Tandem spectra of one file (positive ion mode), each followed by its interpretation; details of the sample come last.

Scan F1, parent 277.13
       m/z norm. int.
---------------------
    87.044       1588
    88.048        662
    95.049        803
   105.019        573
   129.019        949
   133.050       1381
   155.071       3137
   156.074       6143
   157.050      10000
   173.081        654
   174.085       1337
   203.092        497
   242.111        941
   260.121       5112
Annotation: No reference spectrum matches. No confident formula. By mass alone: 173.081 C8H13O4+, 157.050 C7H9O4+, 155.071 C8H11O3+, 133.050 C5H9O4+, 129.019 C5H5O4+, 105.019 C3H5O4+, 95.049 C6H7O+, 87.044 C4H7O2+. Eluted at 411 s.

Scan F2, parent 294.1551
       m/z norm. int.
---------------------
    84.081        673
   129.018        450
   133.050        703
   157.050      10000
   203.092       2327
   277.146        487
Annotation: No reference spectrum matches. No confident formula. By mass alone: 133.050 C5H9O4+, 84.081 C5H10N+. Eluted at 411 s.

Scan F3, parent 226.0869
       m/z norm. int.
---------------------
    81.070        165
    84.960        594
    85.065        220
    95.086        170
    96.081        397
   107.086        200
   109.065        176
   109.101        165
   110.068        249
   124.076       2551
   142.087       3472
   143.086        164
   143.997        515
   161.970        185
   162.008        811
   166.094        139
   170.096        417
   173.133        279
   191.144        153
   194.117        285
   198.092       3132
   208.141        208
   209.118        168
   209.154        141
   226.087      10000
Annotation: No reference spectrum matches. No confident formula. By mass alone: 170.096 C12H12N+, 85.065 C5H9O+. Eluted at 412 s.

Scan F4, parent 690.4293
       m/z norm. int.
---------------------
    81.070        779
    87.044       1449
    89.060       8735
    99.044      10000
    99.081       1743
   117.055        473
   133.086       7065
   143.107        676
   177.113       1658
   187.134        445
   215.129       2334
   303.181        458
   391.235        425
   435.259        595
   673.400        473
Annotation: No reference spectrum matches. No confident formula. By mass alone: 143.107 C8H15O2+, 133.086 C6H13O3+, 99.081 C6H11O+, 99.044 C5H7O2+, 89.060 C4H9O2+, 87.044 C4H7O2+, 81.070 C6H9+. Often a marker: 133.086 (polyethylene glycol unit), 89.060 (polyethylene glycol unit); isomers are possible. Eluted at 412 s.

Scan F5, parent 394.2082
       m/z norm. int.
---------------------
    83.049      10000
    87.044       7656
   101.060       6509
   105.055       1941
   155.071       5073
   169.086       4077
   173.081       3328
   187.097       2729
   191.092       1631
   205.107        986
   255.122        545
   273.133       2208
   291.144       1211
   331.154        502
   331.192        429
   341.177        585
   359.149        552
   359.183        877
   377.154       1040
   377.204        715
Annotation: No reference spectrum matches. No confident formula. By mass alone: 173.081 C8H13O4+, 155.071 C8H11O3+, 105.055 C4H9O3+, 101.060 C5H9O2+, 87.044 C4H7O2+, 83.049 C5H7O+. Eluted at 413 s.

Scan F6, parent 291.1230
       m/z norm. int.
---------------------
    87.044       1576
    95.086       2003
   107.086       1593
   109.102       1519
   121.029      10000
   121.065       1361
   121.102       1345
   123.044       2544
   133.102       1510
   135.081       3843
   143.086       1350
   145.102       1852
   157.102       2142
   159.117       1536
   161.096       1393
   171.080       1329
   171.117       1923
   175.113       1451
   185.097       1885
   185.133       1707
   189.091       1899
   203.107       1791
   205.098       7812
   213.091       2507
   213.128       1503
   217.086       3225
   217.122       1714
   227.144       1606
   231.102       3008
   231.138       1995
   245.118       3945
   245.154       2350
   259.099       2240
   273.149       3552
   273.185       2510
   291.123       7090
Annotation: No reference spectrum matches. No confident formula. By mass alone: 171.117 C13H15+, 159.117 C12H15+, 157.102 C12H13+, 145.102 C11H13+, 143.086 C11H11+, 135.081 C9H11O+, 133.102 C10H13+, 123.044 C7H7O2+, 121.102 C9H13+, 121.065 C8H9O+, 109.102 C8H13+, 107.086 C8H11+, 95.086 C7H11+, 87.044 C4H7O2+. Eluted at 413 s.

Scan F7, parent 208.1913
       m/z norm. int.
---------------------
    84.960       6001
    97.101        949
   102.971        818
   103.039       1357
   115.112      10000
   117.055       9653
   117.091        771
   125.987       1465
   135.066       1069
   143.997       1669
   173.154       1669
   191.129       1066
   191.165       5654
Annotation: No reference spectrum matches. No confident formula. Eluted at 413 s.

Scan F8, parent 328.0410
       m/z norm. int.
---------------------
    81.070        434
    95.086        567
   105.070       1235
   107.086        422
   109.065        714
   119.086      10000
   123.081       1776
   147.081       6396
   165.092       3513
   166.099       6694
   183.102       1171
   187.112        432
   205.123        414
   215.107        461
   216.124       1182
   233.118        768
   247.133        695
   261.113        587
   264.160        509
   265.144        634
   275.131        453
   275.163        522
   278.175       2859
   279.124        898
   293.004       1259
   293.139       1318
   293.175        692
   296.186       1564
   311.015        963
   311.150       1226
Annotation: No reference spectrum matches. No confident formula. By mass alone: 123.081 C8H11O+, 119.086 C9H11+, 109.065 C7H9O+, 105.070 C8H9+, 95.086 C7H11+. Eluted at 414 s.

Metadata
Source given for the study: environmental samples
MS platform: Q Exactive
This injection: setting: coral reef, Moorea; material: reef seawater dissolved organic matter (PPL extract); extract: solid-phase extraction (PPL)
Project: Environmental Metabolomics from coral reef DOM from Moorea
